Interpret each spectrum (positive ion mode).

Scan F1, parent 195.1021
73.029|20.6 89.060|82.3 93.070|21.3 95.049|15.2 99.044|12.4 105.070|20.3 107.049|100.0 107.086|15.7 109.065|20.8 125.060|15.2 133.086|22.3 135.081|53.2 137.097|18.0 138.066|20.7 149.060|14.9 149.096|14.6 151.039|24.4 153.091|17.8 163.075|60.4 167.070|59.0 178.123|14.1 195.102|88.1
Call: Likely formula C11H14O3 ([M+H]+, ion C11H15O3+). Estimated probability 0.87. RT = 2.3 min.
Annotated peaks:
- m/z 195.102 C11H15O3+ precursor
- m/z 167.070 C9H11O3+ loss of C2H4
- m/z 163.075 C10H11O2+ loss of CH4O
- m/z 153.091 C9H13O2+ loss of C2H2O
- m/z 151.039 C8H7O3+ loss of C3H8
- m/z 149.096 C10H13O+ loss of CH2O2
- m/z 149.060 C9H9O2+ loss of C2H6O
- m/z 137.097 C9H13O+ loss of C2H2O2
- m/z 135.081 C9H11O+ loss of C2H4O2
- m/z 125.060 C7H9O2+ loss of C4H6O
- m/z 109.065 C7H9O+ loss of C4H6O2
- m/z 107.086 C8H11+ loss of C3H4O3
- m/z 107.049 C7H7O+ loss of C4H8O2
- m/z 105.070 C8H9+ loss of C3H6O3
- m/z 99.044 C5H7O2+ loss of C6H8O
- m/z 95.049 C6H7O+ loss of C5H8O2
- m/z 93.070 C7H9+ loss of C4H6O3
- m/z 73.029 C3H5O2+ loss of C8H10O

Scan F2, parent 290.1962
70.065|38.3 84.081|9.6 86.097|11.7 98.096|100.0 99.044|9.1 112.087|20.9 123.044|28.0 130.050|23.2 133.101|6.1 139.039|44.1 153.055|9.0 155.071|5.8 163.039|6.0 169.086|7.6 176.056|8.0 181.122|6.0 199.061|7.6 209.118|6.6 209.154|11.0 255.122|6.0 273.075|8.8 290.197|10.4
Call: Ion formula probably C14H28NO5+. This scan alone may not settle the call. Estimated probability 0.80. RT = 2.3 min.
Annotated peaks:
- m/z 290.197 C14H28NO5+ precursor
- m/z 209.154 C13H21O2+ loss of CH7NO3
- m/z 209.118 C12H17O3+ loss of C2H11NO2
- m/z 181.122 C11H17O2+ loss of C3H11NO3
- m/z 176.056 C6H10NO5+ loss of C8H18
- m/z 155.071 C8H11O3+ loss of C6H17NO2
- m/z 153.055 C8H9O3+ loss of C6H19NO2
- m/z 139.039 C7H7O3+ loss of C7H21NO2
- m/z 133.101 C10H13+ loss of C4H15NO5
- m/z 130.050 C5H8NO3+ loss of C9H20O2
- m/z 123.044 C7H7O2+ loss of C7H21NO3
- m/z 99.044 C5H7O2+ loss of C9H21NO3
- m/z 98.096 C6H12N+ loss of C8H16O5
- m/z 86.097 C5H12N+
- m/z 84.081 C5H10N+
- m/z 70.065 C4H8N+

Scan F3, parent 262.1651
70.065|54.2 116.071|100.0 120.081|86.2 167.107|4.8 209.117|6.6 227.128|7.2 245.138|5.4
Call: Ion formula probably C12H24NO5+. Estimated probability 0.59. RT = 2.4 min.
Annotated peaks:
- m/z 245.138 C12H21O5+ loss of NH3
- m/z 227.128 C12H19O4+ loss of H2O + NH3
- m/z 209.117 C12H17O3+ loss of 2 H2O + NH3
- m/z 167.107 C10H15O2+ loss of C2H9NO3
- m/z 120.081 C8H10N+ loss of C4H14O5
- m/z 116.071 C5H10NO2+ loss of C7H14O3
- m/z 70.065 C4H8N+ loss of C8H16O5

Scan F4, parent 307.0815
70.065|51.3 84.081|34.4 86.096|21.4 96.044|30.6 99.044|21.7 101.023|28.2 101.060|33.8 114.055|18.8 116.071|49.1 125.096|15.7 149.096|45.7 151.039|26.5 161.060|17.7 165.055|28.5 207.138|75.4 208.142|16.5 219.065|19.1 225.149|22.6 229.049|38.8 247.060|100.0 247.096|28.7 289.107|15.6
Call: Precursor loses C2H4O2 to 247.060. Fragments with one fitting formula: 149.096 C10H13O+, 116.071 C5H10NO2+, 114.055 C5H8NO2+, 101.060 C5H9O2+, 101.023 C4H5O3+, 99.044 C5H7O2+, 96.044 C5H6NO+, 86.096 C5H12N+, 84.081 C5H10N+, 70.065 C4H8N+. RT = 2.4 min

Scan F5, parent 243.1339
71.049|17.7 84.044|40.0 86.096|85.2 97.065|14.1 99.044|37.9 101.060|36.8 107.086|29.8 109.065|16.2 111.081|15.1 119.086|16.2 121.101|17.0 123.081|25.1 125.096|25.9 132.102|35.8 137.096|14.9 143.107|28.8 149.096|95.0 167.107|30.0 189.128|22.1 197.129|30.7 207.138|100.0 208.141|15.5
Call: Likely formula C11H18N2O4 ([M+H]+, ion C11H19N2O4+). Estimated probability 0.79. RT = 2.4 min.
Annotated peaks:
- m/z 197.129 C10H17N2O2+ loss of CH2O2
- m/z 167.107 C10H15O2+ loss of CH4N2O2
- m/z 149.096 C10H13O+ loss of CH6N2O3
- m/z 143.107 C8H15O2+ loss of C3H4N2O2
- m/z 137.096 C9H13O+ loss of C2H6N2O3
- m/z 132.102 C6H14NO2+ loss of C5H5NO2
- m/z 125.096 C8H13O+ loss of C3H6N2O3
- m/z 123.081 C8H11O+ loss of C3H8N2O3
- m/z 121.101 C9H13+ loss of C2H6N2O4
- m/z 119.086 C9H11+ loss of C2H8N2O4
- m/z 111.081 C7H11O+ loss of C4H8N2O3
- m/z 109.065 C7H9O+ loss of C4H10N2O3
- m/z 107.086 C8H11+ loss of C3H8N2O4
- m/z 101.060 C5H9O2+ loss of C6H10N2O2
- m/z 99.044 C5H7O2+ loss of C6H12N2O2
- m/z 97.065 C6H9O+ loss of C5H10N2O3
- m/z 86.096 C5H12N+ loss of C6H7NO4
- m/z 84.044 C4H6NO+ loss of C7H13NO3
- m/z 71.049 C4H7O+ loss of C7H12N2O3

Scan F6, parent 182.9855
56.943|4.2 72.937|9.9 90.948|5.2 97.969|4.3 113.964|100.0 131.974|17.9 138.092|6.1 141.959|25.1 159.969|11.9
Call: Reads as inorganic or metal-containing ion. Estimated probability 0.80. RT = 2.4 min

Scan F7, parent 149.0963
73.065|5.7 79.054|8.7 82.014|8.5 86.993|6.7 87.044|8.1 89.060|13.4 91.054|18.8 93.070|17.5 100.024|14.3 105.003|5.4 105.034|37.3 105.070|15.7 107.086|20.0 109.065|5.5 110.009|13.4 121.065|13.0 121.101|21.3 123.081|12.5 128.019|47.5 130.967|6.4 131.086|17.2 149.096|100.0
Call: The ion is C10H13O+. Estimated probability 1.00. RT = 2.4 min.
Annotated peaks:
- m/z 149.096 C10H13O+ precursor
- m/z 131.086 C10H11+ loss of H2O
- m/z 123.081 C8H11O+ loss of C2H2
- m/z 121.101 C9H13+ loss of CO
- m/z 121.065 C8H9O+ loss of C2H4
- m/z 109.065 C7H9O+ loss of C3H4
- m/z 107.086 C8H11+ loss of C2H2O
- m/z 105.070 C8H9+ loss of C2H4O
- m/z 105.034 C7H5O+ loss of C3H8
- m/z 93.070 C7H9+ loss of C3H4O
- m/z 91.054 C7H7+ loss of C3H6O
- m/z 79.054 C6H7+ loss of C4H6O
- m/z 73.065 C4H9O+ loss of C6H4

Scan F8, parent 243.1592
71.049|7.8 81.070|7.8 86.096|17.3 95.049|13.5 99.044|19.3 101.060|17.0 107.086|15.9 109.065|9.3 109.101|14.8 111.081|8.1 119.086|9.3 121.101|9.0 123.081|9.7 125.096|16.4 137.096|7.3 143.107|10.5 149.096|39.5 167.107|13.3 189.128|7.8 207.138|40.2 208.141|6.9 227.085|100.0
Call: Precursor loses 2 H2O to 207.138. Fragments with one fitting formula: 167.107 C10H15O2+, 143.107 C8H15O2+, 137.096 C9H13O+, 125.096 C8H13O+, 123.081 C8H11O+, 121.101 C9H13+, 111.081 C7H11O+, 109.101 C8H13+, 109.065 C7H9O+, 107.086 C8H11+, 101.060 C5H9O2+, 99.044 C5H7O2+, 95.049 C6H7O+, 86.096 C5H12N+, 81.070 C6H9+, 71.049 C4H7O+. RT = 2.4 min

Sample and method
Source: Homo sapiens
Instrument: Q Exactive
Study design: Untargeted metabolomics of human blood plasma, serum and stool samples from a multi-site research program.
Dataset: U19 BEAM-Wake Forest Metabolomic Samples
Keywords: Serum, Plasma, Fecal
